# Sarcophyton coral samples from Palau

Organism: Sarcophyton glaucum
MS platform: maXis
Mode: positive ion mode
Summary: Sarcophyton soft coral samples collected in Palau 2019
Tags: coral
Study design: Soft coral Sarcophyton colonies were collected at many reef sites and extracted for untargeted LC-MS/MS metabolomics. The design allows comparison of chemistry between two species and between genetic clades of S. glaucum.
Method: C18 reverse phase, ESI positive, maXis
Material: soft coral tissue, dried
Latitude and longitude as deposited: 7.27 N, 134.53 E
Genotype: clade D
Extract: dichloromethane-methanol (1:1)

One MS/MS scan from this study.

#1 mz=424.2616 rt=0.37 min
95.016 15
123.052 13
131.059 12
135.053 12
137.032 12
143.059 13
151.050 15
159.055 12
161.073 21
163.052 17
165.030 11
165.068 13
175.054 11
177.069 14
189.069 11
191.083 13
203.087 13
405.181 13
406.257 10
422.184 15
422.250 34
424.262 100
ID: No confident match or formula.
